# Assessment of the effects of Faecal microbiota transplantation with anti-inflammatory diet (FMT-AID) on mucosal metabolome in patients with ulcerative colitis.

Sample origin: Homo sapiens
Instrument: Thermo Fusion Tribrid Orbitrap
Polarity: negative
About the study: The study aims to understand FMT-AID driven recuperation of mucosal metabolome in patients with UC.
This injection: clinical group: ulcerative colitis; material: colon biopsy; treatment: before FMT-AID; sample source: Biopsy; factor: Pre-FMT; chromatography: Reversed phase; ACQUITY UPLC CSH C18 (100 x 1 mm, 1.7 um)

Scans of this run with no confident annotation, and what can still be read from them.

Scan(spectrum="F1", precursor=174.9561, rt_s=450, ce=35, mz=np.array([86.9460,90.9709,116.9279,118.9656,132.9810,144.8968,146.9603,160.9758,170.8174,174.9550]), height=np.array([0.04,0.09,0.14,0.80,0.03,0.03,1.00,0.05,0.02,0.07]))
Reads as calcium adduct ion (CaC3H3O6-). Estimated probability 0.89.

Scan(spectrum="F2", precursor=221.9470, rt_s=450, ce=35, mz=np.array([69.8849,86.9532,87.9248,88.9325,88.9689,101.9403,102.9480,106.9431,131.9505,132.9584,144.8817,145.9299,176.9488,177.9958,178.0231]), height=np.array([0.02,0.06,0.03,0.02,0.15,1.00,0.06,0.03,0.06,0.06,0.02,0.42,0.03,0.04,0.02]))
Reads as inorganic or metal-containing ion. Estimated probability 0.80.

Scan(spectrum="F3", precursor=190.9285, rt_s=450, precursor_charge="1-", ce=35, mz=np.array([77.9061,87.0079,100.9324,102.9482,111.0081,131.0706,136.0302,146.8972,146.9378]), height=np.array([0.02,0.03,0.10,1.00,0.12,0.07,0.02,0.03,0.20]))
Reads as inorganic or metal-containing ion. Estimated probability 0.80.

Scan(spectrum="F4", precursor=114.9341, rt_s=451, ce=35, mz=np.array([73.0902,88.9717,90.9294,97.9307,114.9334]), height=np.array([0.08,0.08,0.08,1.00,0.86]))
Reads as inorganic or metal-containing ion. Estimated probability 0.65.

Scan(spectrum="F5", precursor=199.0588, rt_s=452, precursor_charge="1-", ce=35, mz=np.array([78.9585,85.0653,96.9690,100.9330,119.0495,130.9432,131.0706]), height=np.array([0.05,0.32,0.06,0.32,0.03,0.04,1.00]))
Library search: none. No formula scored well.

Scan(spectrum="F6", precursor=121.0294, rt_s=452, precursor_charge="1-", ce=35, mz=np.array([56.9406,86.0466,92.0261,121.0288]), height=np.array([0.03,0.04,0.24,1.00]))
Ion C7H5O2-, likely [M-H]- of C7H6O2; structure open. Estimated probability 0.86.
Chance of each structure for C7H6O2 [M-H]-: 4-hydroxybenzaldehyde, O=Cc1ccc(O)cc1: 30% | 2-Hydroxybenzaldehyde, O=Cc1ccccc1O: 8% | 3-Hydroxybenzaldehyde, O=Cc1cccc(O)c1: 3% | not listed: 59%
Annotated peaks: 92.0261: C6H4O-• | 121.0288: C7H5O2- precursor

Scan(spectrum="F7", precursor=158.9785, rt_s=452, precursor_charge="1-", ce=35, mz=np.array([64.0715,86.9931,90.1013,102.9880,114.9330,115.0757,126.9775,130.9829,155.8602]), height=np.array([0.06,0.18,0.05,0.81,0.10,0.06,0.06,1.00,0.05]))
Reads as magnesium adduct ion (MgC3H3O6-). Estimated probability 0.86.

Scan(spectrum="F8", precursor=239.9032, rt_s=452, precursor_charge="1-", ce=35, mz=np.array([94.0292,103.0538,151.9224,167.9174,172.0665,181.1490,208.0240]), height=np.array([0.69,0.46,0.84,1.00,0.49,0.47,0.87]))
Reads as inorganic or metal-containing ion. A better scan would help confirm this. Estimated probability 0.78.

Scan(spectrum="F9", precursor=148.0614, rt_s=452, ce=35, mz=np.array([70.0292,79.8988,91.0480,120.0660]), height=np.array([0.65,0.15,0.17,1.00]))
Best ion formula, uncertain: C5H10NO4-. Estimated probability 0.82.
Annotated peaks: 70.0292: C3H4NO- loss of C2H6O3 | 120.0660: C4H10NO3- loss of CO

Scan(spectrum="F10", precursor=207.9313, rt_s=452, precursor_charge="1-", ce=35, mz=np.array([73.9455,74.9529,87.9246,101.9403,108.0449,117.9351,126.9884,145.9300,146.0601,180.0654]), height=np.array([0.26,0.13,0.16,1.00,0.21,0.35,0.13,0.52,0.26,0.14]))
Reads as inorganic or metal-containing ion. Estimated probability 0.80.

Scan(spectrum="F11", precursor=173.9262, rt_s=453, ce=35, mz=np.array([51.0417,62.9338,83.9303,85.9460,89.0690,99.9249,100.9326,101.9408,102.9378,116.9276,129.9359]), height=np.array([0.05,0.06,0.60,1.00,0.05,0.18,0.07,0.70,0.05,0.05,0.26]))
Reads as inorganic or metal-containing ion. Estimated probability 0.80.

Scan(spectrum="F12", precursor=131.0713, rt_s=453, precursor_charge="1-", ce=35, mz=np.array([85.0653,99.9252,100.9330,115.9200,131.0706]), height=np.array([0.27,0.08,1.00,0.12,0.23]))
Reads as inorganic or metal-containing ion. Estimated probability 0.80.

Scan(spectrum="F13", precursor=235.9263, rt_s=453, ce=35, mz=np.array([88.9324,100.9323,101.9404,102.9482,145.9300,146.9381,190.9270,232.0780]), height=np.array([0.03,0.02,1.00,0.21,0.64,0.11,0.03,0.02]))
Reads as inorganic or metal-containing ion. Estimated probability 0.80.

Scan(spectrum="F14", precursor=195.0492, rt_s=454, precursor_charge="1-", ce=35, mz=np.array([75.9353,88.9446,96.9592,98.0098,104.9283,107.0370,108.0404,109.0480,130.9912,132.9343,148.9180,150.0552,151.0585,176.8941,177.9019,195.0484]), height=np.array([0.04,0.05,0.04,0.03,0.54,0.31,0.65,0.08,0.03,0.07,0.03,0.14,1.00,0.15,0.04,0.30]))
Ion formula C9H8NO4-; adduct and structure open. The selected precursor is its M+1 isotope peak.

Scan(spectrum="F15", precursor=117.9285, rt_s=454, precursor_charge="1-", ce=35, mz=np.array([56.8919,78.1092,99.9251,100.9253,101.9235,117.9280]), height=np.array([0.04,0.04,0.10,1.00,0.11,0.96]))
Reads as inorganic or metal-containing ion. A better scan would help confirm this. Estimated probability 0.78.

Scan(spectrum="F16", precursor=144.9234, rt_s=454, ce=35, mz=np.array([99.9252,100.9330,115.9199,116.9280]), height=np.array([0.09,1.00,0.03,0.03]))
Reads as inorganic or metal-containing ion. Estimated probability 0.80.

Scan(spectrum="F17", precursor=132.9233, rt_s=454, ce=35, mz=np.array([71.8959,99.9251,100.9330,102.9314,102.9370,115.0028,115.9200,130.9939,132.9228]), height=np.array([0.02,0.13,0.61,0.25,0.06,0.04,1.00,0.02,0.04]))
Reads as inorganic or metal-containing ion. Estimated probability 0.80.

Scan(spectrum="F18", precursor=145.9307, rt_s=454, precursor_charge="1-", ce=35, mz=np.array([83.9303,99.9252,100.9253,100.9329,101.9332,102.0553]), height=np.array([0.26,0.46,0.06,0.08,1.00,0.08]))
Reads as inorganic or metal-containing ion. Estimated probability 0.80.

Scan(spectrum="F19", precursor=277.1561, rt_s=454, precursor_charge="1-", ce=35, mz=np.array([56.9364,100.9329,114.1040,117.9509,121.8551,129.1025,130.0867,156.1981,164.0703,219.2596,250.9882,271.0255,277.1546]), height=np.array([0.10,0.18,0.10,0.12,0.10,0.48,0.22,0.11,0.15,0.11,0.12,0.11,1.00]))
Best ion formula, uncertain: C15H21N2O3-. A better scan would help confirm this. Estimated probability 0.72.
Chance of each structure for C15H22N2O3 [M-H]-: H-Leu-Phe-OH, CC(C)CC(N)C(=O)NC(Cc1ccccc1)C(=O)O: 13% | H-Phe-Leu-OH, CC(C)CC(NC(=O)C(N)Cc1ccccc1)C(=O)O: 3% | not listed: 84%
Annotated peaks: 129.1025: C6H13N2O- loss of C9H8O2 | 130.0867: C6H12NO2- loss of C9H9NO | 164.0703: C9H10NO2- loss of C6H11NO | 277.1546: C15H21N2O3- precursor

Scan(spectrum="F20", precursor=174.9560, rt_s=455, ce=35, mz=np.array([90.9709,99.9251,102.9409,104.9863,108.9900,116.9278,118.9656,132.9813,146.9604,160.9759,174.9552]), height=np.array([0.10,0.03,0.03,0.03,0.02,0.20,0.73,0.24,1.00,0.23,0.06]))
Reads as calcium adduct ion (CaC3H3O6-). Estimated probability 0.89.

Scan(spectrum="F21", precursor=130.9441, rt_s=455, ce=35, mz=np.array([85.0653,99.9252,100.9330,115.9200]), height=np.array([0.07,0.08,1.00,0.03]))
Reads as inorganic or metal-containing ion. Estimated probability 0.80. The spectrum may be mixed.

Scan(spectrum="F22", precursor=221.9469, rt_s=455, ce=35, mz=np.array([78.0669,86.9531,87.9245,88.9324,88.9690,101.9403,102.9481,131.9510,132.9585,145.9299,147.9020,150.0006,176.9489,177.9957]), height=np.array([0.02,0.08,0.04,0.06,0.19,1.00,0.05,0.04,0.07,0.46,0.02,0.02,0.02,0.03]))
Reads as inorganic or metal-containing ion. Estimated probability 0.80.
